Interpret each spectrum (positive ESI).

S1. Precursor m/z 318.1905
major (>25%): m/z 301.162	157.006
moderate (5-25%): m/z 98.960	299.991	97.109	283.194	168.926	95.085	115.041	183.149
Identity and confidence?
Tentative composition C15H28NO6+. This scan alone may not settle the call. It comes off at 0.7 min.

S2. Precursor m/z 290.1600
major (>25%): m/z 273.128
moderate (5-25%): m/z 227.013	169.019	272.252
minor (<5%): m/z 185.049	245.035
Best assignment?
Ion formula C13H24NO6+; adduct and structure open. This scan alone may not settle the call. Some main peaks are unassigned, so the spectrum may be mixed. It comes off at 0.4 min.

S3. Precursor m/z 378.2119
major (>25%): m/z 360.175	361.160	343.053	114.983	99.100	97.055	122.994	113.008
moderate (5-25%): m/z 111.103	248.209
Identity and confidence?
Tentative composition C17H32NO8+. This scan alone may not settle the call. Some main peaks are unassigned, so the spectrum may be mixed. It comes off at 0.5 min.

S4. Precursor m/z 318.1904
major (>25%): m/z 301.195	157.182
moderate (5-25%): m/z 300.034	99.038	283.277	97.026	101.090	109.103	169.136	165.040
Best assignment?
Ion formula C15H28NO6+; adduct and structure open. This scan alone may not settle the call. Some main peaks are unassigned, so the spectrum may be mixed. It comes off at 0.3 min.

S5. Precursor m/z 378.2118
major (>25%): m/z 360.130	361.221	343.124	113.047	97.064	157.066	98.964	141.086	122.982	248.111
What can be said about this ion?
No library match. Formula: undetermined. Small ions: 97.064 C6H9O+. It comes off at 0.3 min.

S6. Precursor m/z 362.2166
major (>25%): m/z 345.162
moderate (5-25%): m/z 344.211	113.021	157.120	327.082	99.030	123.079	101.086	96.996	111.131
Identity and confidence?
Ion formula C17H32NO7+; adduct and structure open. This scan alone may not settle the call. Some main peaks are unassigned, so the spectrum may be mixed. It comes off at 1.1 min.

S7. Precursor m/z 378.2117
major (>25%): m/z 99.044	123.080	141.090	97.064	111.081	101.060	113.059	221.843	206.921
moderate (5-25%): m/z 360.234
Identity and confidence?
Tentative composition C17H32NO8+. This scan alone may not settle the call. It comes off at 0.7 min.

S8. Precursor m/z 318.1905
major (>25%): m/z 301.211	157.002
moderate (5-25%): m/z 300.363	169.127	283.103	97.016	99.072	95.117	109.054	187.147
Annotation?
Ion formula C15H28NO6+; adduct and structure open. This scan alone may not settle the call. Some main peaks are unassigned, so the spectrum may be mixed. It comes off at 0.5 min.

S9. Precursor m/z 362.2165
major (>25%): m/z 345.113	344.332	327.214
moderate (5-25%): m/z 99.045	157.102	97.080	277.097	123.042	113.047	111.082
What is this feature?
Ion formula C17H32NO7+; adduct and structure open. This scan alone may not settle the call. Some main peaks are unassigned, so the spectrum may be mixed. It comes off at 0.8 min.

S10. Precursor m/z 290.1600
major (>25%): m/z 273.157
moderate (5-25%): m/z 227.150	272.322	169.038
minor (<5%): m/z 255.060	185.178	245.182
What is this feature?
Ion formula C13H24NO6+; adduct and structure open. This scan alone may not settle the call. It comes off at 0.8 min.

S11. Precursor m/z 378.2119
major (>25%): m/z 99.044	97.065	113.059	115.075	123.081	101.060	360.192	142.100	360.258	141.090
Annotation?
Tentative composition C17H32NO8+. This scan alone may not settle the call. It comes off at 0.5 min.

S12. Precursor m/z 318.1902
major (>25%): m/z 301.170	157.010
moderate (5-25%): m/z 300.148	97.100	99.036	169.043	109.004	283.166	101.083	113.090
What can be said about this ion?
Ion formula C15H28NO6+; adduct and structure open. This scan alone may not settle the call. Some main peaks are unassigned, so the spectrum may be mixed. It comes off at 1.1 min.

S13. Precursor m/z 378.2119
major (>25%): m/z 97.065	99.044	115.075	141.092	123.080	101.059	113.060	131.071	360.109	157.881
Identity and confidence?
Likely formula C17H28O8 ([M+NH4]+, ion C17H32NO8+). This scan alone may not settle the call. It comes off at 1.0 min.
Possible structures for C17H28O8 [M+NH4]+ (probability): C(OCC(COCC1CO1)(COCC1CO1)COCC1CO1)C1CO1 0.27 | CCC(=O)OCC(COC(=O)CC)(COC(=O)CC)COC(=O)CC 0.04 | not listed 0.69

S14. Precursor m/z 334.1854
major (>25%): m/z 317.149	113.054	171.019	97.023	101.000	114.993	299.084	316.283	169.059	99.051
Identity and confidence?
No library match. Formula: undetermined. It comes off at 0.5 min.

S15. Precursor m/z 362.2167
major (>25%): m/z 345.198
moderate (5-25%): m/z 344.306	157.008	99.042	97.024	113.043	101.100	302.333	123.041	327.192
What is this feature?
Ion formula C17H32NO7+; adduct and structure open. This scan alone may not settle the call. Some main peaks are unassigned, so the spectrum may be mixed. It comes off at 0.4 min.

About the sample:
Acquired on: LTQ Velos ETD
Sample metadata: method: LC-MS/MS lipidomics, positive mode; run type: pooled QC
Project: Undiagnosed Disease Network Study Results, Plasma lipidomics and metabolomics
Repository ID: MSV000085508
